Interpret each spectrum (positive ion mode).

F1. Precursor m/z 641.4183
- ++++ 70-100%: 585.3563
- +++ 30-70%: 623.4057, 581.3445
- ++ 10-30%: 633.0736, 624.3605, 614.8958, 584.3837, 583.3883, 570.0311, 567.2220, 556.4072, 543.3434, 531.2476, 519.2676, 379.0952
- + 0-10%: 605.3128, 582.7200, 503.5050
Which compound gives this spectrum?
Losses from the precursor: H2O to 623.4057, C4H8 to 585.3563. Ranked ion formulas (unconfirmed): C37H57N2O7+, score 0.30. Retention time: 12.5 min.

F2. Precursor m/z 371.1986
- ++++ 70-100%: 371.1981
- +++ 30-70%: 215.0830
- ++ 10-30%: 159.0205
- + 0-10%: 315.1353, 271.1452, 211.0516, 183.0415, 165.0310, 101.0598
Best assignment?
Likely metal adduct ion. Estimated probability 0.51. Retention time: 13.6 min.

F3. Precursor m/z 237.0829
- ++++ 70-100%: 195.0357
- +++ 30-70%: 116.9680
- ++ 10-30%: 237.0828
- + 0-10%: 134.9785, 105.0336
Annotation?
Probably not a sample metabolite as such: calcium adduct ion, CaC8H21O3S+. Estimated probability 0.93. Retention time: 12.7 min.

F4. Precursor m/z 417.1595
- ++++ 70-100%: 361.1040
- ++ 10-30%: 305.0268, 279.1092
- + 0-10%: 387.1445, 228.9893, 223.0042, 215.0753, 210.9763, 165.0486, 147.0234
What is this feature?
Ion formula probably C19H31O6P2+. This scan alone may not settle the call. Much of the strong signal is not assigned to this ion. Retention time: 13.8 min.

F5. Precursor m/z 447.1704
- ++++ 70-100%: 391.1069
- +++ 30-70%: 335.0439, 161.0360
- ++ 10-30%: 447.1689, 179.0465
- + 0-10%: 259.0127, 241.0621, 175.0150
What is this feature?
Losses from the precursor: C4H8 to 391.1069. Ranked ion formulas (unconfirmed): C20H33O7P2+, score 0.19. Retention time: 13.7 min.

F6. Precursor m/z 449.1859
- ++++ 70-100%: 243.0180 [C6H13O6P2+], 117.0101
- +++ 30-70%: 165.0310 [C5H10O4P+], 147.0205 [C5H8O3P+]
- ++ 10-30%: 417.1590 [C19H31O6P2+], 361.0959 [C15H23O6P2+], 213.0073 [C5H11O5P2+], 179.0466 [C6H12O4P+], 149.0361 [C5H10O3P+]
- + 0-10%: 449.1853 [C20H35O7P2+ precursor], 371.1979, 353.1877 [C19H30O4P+], 323.1769 [C18H28O3P+], 215.0829 [C10H16O3P+], 210.9917 [C5H9O5P2+], 197.0570, 159.0204 [C6H8O3P+], 97.0050 [CH6O3P+]
Which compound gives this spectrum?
Ion formula probably C20H35O7P2+. Estimated probability 0.58. Retention time: 13.2 min.

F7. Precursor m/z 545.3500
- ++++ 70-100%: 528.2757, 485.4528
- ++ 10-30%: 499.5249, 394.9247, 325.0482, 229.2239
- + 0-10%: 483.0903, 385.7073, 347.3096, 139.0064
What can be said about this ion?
Ion formula probably C31H50N2O4P+. This ion alone may not settle the call. Much of the strong signal is not assigned to this ion. Retention time: 13.2 min.

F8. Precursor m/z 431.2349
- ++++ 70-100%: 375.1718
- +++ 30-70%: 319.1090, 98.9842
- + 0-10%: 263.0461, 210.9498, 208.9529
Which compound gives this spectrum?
Losses from the precursor: C4H8 to 375.1718. Ranked ion formulas (unconfirmed): C25H36O4P+, score 0.36. Retention time: 13.1 min.

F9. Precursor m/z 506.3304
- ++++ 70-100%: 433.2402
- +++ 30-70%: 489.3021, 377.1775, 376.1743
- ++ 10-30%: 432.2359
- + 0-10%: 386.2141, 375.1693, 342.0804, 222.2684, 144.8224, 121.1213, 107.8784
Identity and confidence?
Ion formula probably C29H47NO4P+. What was isolated is the M+2 isotope of that ion. Retention time: 13.1 min.

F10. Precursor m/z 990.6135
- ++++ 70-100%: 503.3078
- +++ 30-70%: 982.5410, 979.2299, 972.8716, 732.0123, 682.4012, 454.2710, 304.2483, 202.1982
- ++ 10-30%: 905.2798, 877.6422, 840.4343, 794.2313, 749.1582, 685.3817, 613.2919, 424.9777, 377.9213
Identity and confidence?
Ion formula probably C58H90NO8P2+. This ion alone may not settle the call. Retention time: 13.3 min.

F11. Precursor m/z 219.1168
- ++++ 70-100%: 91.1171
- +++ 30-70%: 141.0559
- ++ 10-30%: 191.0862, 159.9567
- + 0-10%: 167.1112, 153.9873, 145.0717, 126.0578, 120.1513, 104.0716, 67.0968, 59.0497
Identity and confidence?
Losses from the precursor: C2H4 to 191.0862. Fragments with one fitting formula: 59.0497 C3H7O+. Retention time: 13.6 min.

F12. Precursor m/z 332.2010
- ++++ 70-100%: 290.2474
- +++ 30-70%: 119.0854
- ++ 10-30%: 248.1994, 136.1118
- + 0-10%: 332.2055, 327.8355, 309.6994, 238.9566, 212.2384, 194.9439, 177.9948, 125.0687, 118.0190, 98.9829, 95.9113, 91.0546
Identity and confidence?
Fragments with one fitting formula: 136.1118 C9H14N+, 119.0854 C9H11+, 91.0546 C7H7+. Retention time: 13.7 min.

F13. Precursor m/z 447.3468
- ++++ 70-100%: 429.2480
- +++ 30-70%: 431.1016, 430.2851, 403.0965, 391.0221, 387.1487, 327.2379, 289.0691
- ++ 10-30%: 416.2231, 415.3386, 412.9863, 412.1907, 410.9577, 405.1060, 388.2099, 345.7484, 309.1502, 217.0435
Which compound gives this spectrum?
Ion formula probably C28H47O4+. Retention time: 12.6 min.

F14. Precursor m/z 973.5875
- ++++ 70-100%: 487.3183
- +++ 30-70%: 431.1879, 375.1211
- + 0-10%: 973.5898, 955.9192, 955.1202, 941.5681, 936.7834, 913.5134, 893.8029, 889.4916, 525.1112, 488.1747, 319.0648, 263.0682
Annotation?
Ion formula probably C58H87O8P2+. This scan alone may not settle the call. Retention time: 13.9 min.

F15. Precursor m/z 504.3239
- ++++ 70-100%: 375.1714 [C21H28O4P+]
- +++ 30-70%: 431.2336 [C25H36O4P+]
- ++ 10-30%: 487.2962 [C29H44O4P+]
- + 0-10%: 319.1109 [C17H20O4P+]
Best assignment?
Ion formula probably C29H47NO4P+. Estimated probability 0.59. Retention time: 13.8 min.
Structure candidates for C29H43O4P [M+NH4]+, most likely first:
  CC(C)(C)c1cc2c(c(C(C)(C)C)c1)OP(=O)(O)Oc1c(cc(C(C)(C)C)cc1C(C)(C)C)C2 (38%)
  other (62%)

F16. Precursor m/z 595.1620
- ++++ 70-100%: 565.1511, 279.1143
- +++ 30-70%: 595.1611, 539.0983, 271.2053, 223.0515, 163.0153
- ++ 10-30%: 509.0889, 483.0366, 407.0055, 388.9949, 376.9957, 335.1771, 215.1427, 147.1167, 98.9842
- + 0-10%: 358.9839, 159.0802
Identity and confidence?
Losses from the precursor: CH2O to 565.1511, C4H8 to 539.0983. Fragments with one fitting formula: 147.1167 C11H15+. Ranked ion formulas (unconfirmed): C20H36O18P+, score 0.11; C25H32NaO15+, score 0.09. Retention time: 13.0 min.

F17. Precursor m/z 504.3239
- ++++ 70-100%: 431.2332 [C25H36O4P+], 375.1708 [C21H28O4P+]
- ++ 10-30%: 487.2963 [C29H44O4P+]
- + 0-10%: 394.1407, 319.1091, 116.9602
Which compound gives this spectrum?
Ion formula probably C29H47NO4P+. Estimated probability 0.59. Retention time: 12.8 min.
Structure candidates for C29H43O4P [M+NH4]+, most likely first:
  CC(C)(C)c1cc2c(c(C(C)(C)C)c1)OP(=O)(O)Oc1c(cc(C(C)(C)C)cc1C(C)(C)C)C2 (38%)
  other (62%)

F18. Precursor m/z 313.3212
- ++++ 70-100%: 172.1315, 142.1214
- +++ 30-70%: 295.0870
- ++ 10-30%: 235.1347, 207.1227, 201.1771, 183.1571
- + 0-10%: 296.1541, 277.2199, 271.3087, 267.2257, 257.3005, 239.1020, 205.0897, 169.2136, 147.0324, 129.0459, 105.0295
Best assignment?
Composition C19H41N2O+; not identified further. This scan alone may not settle the call. Retention time: 12.8 min.

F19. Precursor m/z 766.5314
- ++++ 70-100%: 133.0858 [C6H13O3+]
- +++ 30-70%: 291.2312 [C19H31O2+], 247.2052 [C17H27O+]
- ++ 10-30%: 668.4736 [C37H66NO9+], 177.1119 [C8H17O4+], 165.0908 [C10H13O2+], 147.0802 [C10H11O+], 121.0647 [C8H9O+]
- + 0-10%: 289.2524 [C20H33O+], 273.2209 [C19H29O+], 209.1165 [C12H17O3+], 193.1217 [C12H17O2+], 191.1058 [C12H15O2+], 175.0961 [C8H15O4+], 163.1113 [C11H15O+], 149.0960 [C10H13O+], 135.0805, 131.0702 [C6H11O3+]
Which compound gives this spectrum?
[M+NH4]+ of C39H72O13; a weak lead is CCCCCCCCCc1ccc(OCCOCCOCCOCCOCCOCCOCCOCCOCCOCCOCCOCCO)cc1 or something close to it. Estimated probability 0.53. Retention time: 13.9 min.
Structure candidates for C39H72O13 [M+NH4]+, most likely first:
  CCCCCCCCCc1ccc(OCCOCCOCCOCCOCCOCCOCCOCCOCCOCCOCCOCCO)cc1 (36%)
  CCC(C)CCC(CC)c1ccc(OCCOCCOCCOCCOCCOCCOCCOCCOCCOCCOCCOCCO)cc1 (4%)
  CCCCCCC(C)(C)c1ccc(OCCOCCOCCOCCOCCOCCOCCOCCOCCOCCOCCOCCO)cc1 (3%)
  other (57%)

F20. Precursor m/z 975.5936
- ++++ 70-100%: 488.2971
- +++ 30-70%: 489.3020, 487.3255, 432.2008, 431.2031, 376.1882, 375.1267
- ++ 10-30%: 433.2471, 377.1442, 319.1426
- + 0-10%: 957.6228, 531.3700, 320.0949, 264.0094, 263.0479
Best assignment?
Ion formula probably C58H87O8P2+. What was isolated is the M+2 isotope of that ion. Estimated probability 0.64. Retention time: 13.1 min.

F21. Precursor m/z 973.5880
- ++++ 70-100%: 487.3847
- +++ 30-70%: 431.2058, 375.1481 [C17H29O5P2+]
- ++ 10-30%: 319.1484 [C25H19+]
- + 0-10%: 955.1096, 793.4110, 262.9942
Identity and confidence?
Ion formula probably C58H87O8P2+. This scan alone may not settle the call. Estimated probability 0.82. Retention time: 12.9 min.
Structure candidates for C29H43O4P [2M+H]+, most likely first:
  CC(C)(C)c1cc2c(c(C(C)(C)C)c1)OP(=O)(O)Oc1c(cc(C(C)(C)C)cc1C(C)(C)C)C2 (30%)
  other (70%)

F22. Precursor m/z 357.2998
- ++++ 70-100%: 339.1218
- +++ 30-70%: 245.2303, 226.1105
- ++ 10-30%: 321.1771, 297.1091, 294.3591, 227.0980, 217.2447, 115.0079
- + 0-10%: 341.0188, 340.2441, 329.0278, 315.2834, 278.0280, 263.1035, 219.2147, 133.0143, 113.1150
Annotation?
Ion formula probably C21H41O4+. This scan alone may not settle the call. Much of the strong signal is not assigned to this ion. Retention time: 12.5 min.

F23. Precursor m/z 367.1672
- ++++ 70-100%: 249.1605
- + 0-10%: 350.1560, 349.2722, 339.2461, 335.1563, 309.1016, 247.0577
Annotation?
Ion formula probably C24H24NaO2+. This ion alone may not settle the call. Retention time: 12.8 min.

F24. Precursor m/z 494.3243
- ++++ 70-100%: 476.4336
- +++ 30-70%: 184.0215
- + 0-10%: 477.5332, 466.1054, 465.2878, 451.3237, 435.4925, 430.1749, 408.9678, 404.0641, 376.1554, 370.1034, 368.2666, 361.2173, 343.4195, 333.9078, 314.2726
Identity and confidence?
Ion formula probably C24H49NO7P+. This scan alone may not settle the call. Much of the strong signal is not assigned to this ion. Retention time: 12.7 min.

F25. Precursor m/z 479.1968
- ++++ 70-100%: 479.1957 [C21H37O8P2+ precursor]
- +++ 30-70%: 423.1331 [C17H29O8P2+], 193.0622 [C7H14O4P+]
- ++ 10-30%: 179.0467 [C6H12O4P+], 163.0518 [C6H12O3P+]
- + 0-10%: 447.1694 [C20H33O7P2+], 391.1068, 369.1823, 367.0704 [C13H21O8P2+], 313.1200, 283.1095 [C14H20O4P+], 273.0286 [C7H15O7P2+], 245.0935 [C11H18O4P+], 227.0466, 189.0312, 165.0676 [C6H14O3P+], 161.0361 [C6H10O3P+], 149.0361
Best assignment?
Ion formula probably C21H37O8P2+. Estimated probability 0.58. Retention time: 13.2 min.

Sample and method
Sample origin: Homo sapiens
Instrument: LTQ Orbitrap Velos
This injection: extract: MPLEx chloroform/methanol, organic phase (lipids); strain: Calu-3; method: lipidomics LC-MS/MS, positive mode, C18 column, LTQ Orbitrap Velos; material: cultured lung cells, lipid extract; time: 12 h; treatment: mock infection
Data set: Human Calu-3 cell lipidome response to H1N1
Keywords: omics, lipidomics, H7N9
Accession: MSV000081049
